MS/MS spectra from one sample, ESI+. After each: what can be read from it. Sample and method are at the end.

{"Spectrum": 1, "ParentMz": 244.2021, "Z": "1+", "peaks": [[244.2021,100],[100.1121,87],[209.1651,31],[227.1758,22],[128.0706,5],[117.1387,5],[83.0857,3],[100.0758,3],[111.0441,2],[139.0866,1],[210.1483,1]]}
Tentatively N'-(6-aminohexyl)hexanediamide, NCCCCCCNC(=O)CCCCC(N)=O (C12H25N3O2, [M+H]+). (p = 0.52). Retention time: 40 s.
Possible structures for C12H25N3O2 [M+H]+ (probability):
- N'-(6-aminohexyl)hexanediamide, NCCCCCCNC(=O)CCCCC(N)=O (0.52)
- none of these (0.48)
Fragment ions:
- 100.1121 C6H14N+
- 117.1387 C6H17N2+
- 128.0706 C6H10NO2+
- 209.1651 C12H21N2O+ loss of H2O + NH3
- 227.1758 C12H23N2O2+ loss of NH3
- 244.2021 C12H26N3O2+ precursor

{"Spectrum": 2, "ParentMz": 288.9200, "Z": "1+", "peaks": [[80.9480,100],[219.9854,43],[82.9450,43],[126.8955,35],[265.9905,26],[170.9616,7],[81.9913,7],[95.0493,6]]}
Reads as inorganic or metal-containing ion. (p = 0.80). Retention time: 36 s.

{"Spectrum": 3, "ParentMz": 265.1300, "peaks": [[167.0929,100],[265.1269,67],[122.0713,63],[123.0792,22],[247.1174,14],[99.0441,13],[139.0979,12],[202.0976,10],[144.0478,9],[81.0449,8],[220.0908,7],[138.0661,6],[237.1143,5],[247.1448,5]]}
Candidate ion formulas, none certain: C12H17N4O3+ (score 0.88, explains 70%). The first would be C12H16N4O3 as [M+H]+. Under C12H17N4O3+: fragments: 202.0976 C11H12N3O+, 167.0929 C7H11N4O+, 139.0979 C6H11N4+, 138.0661 C6H8N3O+, 122.0713 C6H8N3+, 99.0441 C5H7O2+, 81.0449 C4H5N2+. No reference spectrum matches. Retention time: 41 s.

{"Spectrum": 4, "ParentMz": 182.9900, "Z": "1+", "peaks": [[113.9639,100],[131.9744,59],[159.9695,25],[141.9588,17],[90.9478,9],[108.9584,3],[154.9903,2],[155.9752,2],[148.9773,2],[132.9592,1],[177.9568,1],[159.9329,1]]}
Reads as inorganic or metal-containing ion. (p = 0.80). Retention time: 32 s.

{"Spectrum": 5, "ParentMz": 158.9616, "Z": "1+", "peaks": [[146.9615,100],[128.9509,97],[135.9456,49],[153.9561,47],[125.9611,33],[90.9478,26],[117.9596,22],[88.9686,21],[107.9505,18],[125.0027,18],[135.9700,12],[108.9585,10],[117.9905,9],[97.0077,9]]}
Reads as inorganic or metal-containing ion. (p = 0.80). Retention time: 32 s.

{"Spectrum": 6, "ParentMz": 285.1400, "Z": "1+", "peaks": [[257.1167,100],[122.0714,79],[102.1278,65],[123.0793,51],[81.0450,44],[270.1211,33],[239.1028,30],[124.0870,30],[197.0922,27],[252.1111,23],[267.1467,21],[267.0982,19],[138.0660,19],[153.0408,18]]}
Low-mass fragments fit 124.0870 C6H10N3+, 122.0714 C6H8N3+, 102.1278 C6H16N+, 81.0450 C4H5N2+. Formula: undetermined. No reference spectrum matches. Retention time: 39 s.

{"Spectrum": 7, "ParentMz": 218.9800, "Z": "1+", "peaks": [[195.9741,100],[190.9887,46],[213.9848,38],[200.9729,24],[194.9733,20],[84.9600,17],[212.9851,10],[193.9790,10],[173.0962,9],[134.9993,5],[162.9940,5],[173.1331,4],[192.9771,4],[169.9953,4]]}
Reads as inorganic or metal-containing ion. (p = 0.80). Retention time: 33 s.

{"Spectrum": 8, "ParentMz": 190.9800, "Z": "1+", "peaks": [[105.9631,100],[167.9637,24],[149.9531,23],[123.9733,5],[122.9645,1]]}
Reads as inorganic or metal-containing ion. (p = 0.80). Retention time: 34 s.

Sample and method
Organism: Pseudo-nitzschia delicatissima
Acquired on: Q-Exactive
Preparation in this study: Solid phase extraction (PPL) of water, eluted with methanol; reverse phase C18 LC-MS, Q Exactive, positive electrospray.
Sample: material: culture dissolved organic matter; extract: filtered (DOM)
Project: Pseudonitzschia Metabolomes
MassIVE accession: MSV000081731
